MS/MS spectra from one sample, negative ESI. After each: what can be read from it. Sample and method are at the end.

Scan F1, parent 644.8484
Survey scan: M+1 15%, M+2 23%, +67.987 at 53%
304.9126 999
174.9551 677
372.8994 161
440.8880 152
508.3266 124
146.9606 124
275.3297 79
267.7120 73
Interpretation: Likely inorganic or metal-containing ion. Estimated probability 0.80. tR 10.8 min. Energy setting: 35.

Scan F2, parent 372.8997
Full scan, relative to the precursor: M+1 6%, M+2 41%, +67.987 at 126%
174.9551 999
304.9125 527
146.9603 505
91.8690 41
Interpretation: Likely inorganic or metal-containing ion. Estimated probability 0.80. tR 10.8 min. Energy setting: 35.

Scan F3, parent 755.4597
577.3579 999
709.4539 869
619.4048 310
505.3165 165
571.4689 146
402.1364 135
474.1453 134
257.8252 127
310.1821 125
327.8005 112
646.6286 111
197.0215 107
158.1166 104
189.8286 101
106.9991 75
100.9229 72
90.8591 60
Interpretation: Mass differences fit CH2O2 to 709.4539. Formula candidates: C46H63N2O7- (score 0.09, explains 74%). The spectrum may be mixed. tR 10.8 min. Energy setting: 35.

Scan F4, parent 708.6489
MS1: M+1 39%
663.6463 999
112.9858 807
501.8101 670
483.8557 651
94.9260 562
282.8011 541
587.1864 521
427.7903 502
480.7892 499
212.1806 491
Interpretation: Best ion formula, uncertain: C44H86NO5-. This scan alone may not settle the call. Much of the strong signal is not assigned to this ion. tR 10.8 min. Energy setting: 35.

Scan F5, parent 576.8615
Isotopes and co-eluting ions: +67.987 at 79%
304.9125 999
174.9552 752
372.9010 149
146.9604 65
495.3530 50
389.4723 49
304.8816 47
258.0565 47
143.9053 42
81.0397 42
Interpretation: Likely inorganic or metal-containing ion. Estimated probability 0.80. tR 10.7 min. Energy setting: 35.

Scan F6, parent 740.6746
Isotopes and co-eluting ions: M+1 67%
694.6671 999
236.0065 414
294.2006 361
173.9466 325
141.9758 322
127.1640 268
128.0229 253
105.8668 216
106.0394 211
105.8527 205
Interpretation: Mass differences fit CH2O2 to 694.6671. Best ion formula, uncertain: C45H90NO6-. Much of the strong signal is not assigned to this ion. tR 10.7 min. Energy setting: 35.

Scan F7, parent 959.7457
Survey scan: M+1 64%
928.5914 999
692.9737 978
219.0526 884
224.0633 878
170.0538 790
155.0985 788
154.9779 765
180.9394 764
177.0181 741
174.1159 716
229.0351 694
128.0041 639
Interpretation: Best ion formula, uncertain: C56H102F3O8-. Another ion of the same compound would help confirm this. Much of the strong signal is not assigned to this ion. tR 10.8 min. Energy setting: 35.

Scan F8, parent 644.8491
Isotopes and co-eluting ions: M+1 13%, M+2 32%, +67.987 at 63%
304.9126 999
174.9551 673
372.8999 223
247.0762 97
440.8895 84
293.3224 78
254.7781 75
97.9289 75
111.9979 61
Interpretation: Likely inorganic or metal-containing ion. Estimated probability 0.80. tR 10.8 min. Energy setting: 35.

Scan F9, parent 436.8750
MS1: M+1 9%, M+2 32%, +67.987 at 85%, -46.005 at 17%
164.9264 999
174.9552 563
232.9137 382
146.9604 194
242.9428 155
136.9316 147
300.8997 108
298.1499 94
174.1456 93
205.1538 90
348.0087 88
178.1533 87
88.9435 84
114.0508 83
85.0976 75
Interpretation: Likely inorganic or metal-containing ion. Estimated probability 0.80. tR 10.8 min. Energy setting: 35.

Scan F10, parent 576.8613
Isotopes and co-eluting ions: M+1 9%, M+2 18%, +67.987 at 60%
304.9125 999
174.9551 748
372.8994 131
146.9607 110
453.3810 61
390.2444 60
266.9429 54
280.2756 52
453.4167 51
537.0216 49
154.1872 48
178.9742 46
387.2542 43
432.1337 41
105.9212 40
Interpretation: Likely inorganic or metal-containing ion. Estimated probability 0.80. tR 10.8 min. Energy setting: 35.

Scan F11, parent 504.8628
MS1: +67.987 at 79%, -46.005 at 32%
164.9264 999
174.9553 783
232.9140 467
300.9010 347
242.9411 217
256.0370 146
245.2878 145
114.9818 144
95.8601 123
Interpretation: Likely inorganic or metal-containing ion. Estimated probability 0.80. tR 10.8 min. Energy setting: 35.

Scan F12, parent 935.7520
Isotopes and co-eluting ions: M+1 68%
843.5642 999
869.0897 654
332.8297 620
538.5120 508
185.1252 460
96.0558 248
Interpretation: Best ion formula, uncertain: C56H103O10-. Another ion of the same compound would help confirm this. Much of the strong signal is not assigned to this ion. tR 10.8 min. Energy setting: 35.

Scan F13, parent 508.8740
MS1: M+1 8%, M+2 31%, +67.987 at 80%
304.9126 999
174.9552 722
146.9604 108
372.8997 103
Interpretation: Likely inorganic or metal-containing ion. Estimated probability 0.80. tR 10.8 min. Energy setting: 35.

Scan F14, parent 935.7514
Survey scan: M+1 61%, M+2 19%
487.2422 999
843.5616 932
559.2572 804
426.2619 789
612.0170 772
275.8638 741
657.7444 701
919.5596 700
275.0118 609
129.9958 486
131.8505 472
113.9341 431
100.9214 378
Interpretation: Best ion formula, uncertain: C56H103O10-. Another ion of the same compound would help confirm this. Much of the strong signal is not assigned to this ion. tR 10.8 min. Energy setting: 35.

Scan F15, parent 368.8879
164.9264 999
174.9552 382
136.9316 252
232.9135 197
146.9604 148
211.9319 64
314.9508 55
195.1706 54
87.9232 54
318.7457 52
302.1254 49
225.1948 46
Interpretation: Likely inorganic or metal-containing ion. Estimated probability 0.80. The spectrum may be mixed. tR 10.7 min. Energy setting: 35.

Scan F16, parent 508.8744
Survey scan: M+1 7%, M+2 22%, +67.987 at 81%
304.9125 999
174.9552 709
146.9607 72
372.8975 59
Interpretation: Likely inorganic or metal-containing ion. Estimated probability 0.80. tR 10.8 min. Energy setting: 35.

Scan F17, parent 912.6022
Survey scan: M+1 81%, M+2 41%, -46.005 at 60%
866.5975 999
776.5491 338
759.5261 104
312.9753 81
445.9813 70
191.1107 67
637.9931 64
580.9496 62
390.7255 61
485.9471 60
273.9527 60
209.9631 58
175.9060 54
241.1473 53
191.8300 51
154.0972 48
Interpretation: Mass differences fit CH2O2 to 866.5975. Best ion formula, uncertain: C49H87NO12P-. Another ion of the same compound would help confirm this. tR 10.8 min. Energy setting: 35.

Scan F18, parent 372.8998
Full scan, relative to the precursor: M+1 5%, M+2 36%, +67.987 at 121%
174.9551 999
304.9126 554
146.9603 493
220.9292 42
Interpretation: Likely inorganic or metal-containing ion. Estimated probability 0.80. tR 10.8 min. Energy setting: 35.

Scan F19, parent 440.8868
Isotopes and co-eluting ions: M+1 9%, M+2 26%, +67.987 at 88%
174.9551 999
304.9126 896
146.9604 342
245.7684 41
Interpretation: Likely inorganic or metal-containing ion. This scan alone may not settle the call. Estimated probability 0.78. tR 10.8 min. Energy setting: 35.

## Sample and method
Organism or sample type: Homo sapiens
Mass spectrometer: Obitrap ID-X Tribrid
Study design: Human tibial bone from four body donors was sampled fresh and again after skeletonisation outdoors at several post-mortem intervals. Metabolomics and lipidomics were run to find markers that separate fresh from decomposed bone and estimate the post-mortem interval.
Material: tibial bone
Time: 2-10 days (fresh, pre-placement)
Method: HILIC, negative ESI, metabolomics
Decomposition stage: Fresh
Clinical group: deceased body donor
Title: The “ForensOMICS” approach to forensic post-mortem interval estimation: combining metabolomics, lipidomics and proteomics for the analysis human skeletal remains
